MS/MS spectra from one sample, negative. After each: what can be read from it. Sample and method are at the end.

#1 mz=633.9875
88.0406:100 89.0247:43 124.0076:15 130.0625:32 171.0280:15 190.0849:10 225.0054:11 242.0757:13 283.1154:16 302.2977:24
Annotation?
Not annotated. tR 78 s. CE 40.

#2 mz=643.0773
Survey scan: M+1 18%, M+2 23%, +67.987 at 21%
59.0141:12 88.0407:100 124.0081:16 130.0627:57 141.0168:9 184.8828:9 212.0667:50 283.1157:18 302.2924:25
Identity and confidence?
No confident match or formula. tR 78 s. CE 40.

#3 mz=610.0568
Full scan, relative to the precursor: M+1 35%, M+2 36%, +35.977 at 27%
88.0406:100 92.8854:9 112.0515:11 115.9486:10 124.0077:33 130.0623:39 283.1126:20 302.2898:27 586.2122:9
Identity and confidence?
No annotation. tR 78 s. CE 40.

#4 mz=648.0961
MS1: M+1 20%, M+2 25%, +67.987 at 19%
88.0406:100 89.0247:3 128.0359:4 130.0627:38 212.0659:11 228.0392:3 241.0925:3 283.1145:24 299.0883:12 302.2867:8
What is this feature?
No annotation. tR 79 s. CE 40.

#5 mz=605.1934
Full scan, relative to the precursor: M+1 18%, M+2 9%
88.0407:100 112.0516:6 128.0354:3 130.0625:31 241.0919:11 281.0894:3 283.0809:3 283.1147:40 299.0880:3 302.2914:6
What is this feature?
Candidate ion formulas, none certain: C27H33N4O10S- (score 0.26, explains 85%). tR 79 s. CE 40.

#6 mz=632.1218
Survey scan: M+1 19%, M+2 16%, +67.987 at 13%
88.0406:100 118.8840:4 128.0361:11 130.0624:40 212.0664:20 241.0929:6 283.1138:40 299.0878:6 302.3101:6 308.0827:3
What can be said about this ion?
Unknown. tR 79 s. CE 40.

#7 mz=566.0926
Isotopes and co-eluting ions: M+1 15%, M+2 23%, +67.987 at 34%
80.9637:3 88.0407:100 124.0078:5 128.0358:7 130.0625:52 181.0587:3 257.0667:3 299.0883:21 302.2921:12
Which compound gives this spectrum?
Not annotated. tR 79 s. CE 40.

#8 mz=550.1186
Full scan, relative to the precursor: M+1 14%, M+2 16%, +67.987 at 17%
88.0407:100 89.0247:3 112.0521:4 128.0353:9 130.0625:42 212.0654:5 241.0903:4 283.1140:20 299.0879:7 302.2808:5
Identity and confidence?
No confident match or formula. tR 79 s. CE 40.

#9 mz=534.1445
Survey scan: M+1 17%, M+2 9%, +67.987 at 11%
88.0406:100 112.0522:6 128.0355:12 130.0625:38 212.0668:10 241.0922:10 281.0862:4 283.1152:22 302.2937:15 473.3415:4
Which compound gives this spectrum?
Candidate ion formulas, none certain: C17H32N3O12S2- (score 0.08, explains 82%). tR 79 s. CE 40.

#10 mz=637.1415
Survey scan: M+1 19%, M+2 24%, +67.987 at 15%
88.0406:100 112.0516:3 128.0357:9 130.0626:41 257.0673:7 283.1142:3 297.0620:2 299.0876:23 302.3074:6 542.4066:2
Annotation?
Candidate ion formulas, none certain: C22H30N4O16P- (score 0.25, explains 83%). tR 79 s. CE 40.

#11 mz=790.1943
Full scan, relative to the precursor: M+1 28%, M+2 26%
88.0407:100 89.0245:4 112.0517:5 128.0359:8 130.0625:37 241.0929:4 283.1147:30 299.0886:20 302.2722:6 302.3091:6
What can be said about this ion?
Unassigned. tR 80 s. CE 40.

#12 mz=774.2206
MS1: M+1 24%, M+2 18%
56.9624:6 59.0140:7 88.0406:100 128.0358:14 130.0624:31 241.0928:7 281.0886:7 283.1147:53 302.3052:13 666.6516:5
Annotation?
No annotation. tR 80 s. CE 40.

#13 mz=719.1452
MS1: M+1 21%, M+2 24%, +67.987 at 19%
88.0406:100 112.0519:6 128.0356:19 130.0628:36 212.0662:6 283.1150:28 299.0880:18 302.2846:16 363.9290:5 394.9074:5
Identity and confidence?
Unassigned. tR 80 s. CE 40.

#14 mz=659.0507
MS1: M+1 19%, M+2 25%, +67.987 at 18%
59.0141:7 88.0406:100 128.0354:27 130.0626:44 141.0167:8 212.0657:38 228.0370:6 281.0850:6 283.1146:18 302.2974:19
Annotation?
No annotation. tR 80 s. CE 40.

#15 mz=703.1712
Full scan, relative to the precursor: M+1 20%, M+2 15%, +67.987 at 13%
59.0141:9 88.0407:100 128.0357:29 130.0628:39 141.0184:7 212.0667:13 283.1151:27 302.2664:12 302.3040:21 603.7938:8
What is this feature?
Unknown. tR 80 s. CE 40.

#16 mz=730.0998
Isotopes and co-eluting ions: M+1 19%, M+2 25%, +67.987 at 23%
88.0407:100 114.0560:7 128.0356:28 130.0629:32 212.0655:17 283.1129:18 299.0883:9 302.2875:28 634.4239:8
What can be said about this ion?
Not annotated. tR 80 s. CE 40.

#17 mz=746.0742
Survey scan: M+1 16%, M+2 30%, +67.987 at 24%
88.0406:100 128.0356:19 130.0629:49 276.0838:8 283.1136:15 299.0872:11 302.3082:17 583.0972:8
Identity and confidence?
Unassigned. tR 80 s. CE 40.

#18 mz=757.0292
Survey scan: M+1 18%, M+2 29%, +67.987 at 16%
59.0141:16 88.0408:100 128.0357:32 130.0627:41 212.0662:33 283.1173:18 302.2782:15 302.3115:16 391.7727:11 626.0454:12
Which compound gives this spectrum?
Unassigned. tR 81 s. CE 40.

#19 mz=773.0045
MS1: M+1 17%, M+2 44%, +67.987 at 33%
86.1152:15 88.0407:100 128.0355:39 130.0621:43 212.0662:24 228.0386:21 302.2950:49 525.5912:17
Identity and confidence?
No confident match or formula. tR 81 s. CE 40.

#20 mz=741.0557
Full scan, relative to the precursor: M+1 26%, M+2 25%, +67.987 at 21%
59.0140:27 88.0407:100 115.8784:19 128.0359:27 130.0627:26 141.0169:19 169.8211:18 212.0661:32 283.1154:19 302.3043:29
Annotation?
Not annotated. tR 81 s. CE 40.

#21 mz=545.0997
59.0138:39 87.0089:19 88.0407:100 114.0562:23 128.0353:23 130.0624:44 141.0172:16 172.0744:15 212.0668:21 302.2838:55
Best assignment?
No annotation. The spectrum may be mixed. tR 81 s. CE 40.

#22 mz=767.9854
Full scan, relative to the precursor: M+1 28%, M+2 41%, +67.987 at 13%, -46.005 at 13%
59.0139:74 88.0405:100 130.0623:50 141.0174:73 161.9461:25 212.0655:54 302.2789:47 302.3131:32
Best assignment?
Unknown. tR 82 s. CE 40.

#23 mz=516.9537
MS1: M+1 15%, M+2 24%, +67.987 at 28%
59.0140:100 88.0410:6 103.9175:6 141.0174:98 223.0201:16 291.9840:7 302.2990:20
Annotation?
Likely salt cluster ion: C10H18O14PNa2K2-. (p = 0.90). tR 82 s. CE 40.

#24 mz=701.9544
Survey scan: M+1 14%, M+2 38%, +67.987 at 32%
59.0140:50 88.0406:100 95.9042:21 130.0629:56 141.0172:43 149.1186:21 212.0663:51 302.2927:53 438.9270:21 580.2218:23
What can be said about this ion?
Unknown. tR 82 s. CE 40.

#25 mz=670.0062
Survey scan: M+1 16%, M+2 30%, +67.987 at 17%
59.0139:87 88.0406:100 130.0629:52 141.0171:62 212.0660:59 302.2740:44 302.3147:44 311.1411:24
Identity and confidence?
No confident match or formula. tR 82 s. CE 40.

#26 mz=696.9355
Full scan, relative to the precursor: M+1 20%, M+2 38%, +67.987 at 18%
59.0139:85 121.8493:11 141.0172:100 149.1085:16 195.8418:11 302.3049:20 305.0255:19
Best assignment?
No annotation. tR 83 s. CE 40.

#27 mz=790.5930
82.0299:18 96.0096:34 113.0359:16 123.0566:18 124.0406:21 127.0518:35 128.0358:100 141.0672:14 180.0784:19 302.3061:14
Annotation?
No confident match or formula. The spectrum may be mixed. tR 585 s. CE 40.

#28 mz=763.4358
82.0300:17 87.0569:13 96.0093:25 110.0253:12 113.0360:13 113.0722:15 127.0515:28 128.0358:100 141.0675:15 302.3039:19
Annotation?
Unassigned. The spectrum may be mixed. tR 586 s. CE 40.

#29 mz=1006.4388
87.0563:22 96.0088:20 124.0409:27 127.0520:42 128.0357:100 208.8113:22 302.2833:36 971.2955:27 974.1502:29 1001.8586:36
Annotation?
Not annotated. The spectrum may be mixed. tR 587 s. CE 40.

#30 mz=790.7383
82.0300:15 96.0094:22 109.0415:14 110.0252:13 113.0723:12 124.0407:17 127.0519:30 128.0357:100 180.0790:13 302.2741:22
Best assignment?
Unassigned. The spectrum may be mixed. tR 588 s. CE 40.

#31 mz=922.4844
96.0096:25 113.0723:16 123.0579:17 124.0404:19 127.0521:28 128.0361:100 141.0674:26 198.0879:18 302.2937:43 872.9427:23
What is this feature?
No annotation. The spectrum may be mixed. tR 588 s. CE 40.

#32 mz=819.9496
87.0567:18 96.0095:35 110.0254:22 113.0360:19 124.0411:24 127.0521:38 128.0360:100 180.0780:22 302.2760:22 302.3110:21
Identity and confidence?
No confident match or formula. The spectrum may be mixed. tR 588 s. CE 40.

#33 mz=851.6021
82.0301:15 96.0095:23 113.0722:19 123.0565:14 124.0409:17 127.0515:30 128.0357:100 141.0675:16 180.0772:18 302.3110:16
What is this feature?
No annotation. The spectrum may be mixed. tR 589 s. CE 40.

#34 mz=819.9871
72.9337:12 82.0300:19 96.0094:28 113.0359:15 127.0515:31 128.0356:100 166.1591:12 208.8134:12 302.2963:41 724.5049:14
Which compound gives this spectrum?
Unassigned. The spectrum may be mixed. tR 589 s. CE 40.

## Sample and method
Acquired on: Thermo Q Exactive HF hybrid Orbitrap
This injection: run type: pooled QC; material: Brain cortex; chromatography: Reversed phase; Thermo Hypersil GOLD aQ (100 x 2.1mm,1.9um)
Study: Metabolic analysis of Anterior Cingulate Cortex in two Autism Spectrum Disorder mouse models
